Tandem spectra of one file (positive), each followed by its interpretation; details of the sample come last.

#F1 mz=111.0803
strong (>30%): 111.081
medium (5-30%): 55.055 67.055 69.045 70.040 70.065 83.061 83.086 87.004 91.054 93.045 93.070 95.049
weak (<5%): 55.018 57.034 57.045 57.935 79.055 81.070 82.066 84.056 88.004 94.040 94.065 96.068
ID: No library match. No confident formula. Losses from the precursor: H2O to 93.070, CO to 83.086, CH2O to 81.070, C4H8 to 55.018. By mass alone: 95.049 C6H7O+, 93.070 C7H9+, 83.086 C6H11+, 83.061 C4H7N2+, 82.066 C5H8N+, 81.070 C6H9+, 79.055 C6H7+, 70.065 C4H8N+, 69.045 C3H5N2+, 67.055 C5H7+, 57.045 C2H5N2+, 57.034 C3H5O+, 55.055 C4H7+, 55.018 C3H3O+. Often a marker: 70.065 (proline immonium); isomers are possible. tR 10.7 min.

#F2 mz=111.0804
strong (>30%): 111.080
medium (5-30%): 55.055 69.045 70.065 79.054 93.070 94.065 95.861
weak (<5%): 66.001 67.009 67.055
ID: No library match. No confident formula. Losses from the precursor: H2O to 93.070, CH4O to 79.054. By mass alone: 93.070 C7H9+, 79.054 C6H7+, 70.065 C4H8N+, 69.045 C3H5N2+, 67.055 C5H7+, 55.055 C4H7+. Often a marker: 70.065 (proline immonium); isomers are possible. tR 11.2 min.

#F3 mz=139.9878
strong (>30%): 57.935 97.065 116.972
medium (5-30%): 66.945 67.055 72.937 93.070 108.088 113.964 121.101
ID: Reads as inorganic or metal-containing ion. Confidence 0.80. tR 10.8 min.

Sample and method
Acquired on: Q Exactive
Sample: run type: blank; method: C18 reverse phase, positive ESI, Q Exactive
Project: SD Zoo - Rhino fecal samples 2019
Keywords: Rhino, fecal
Repository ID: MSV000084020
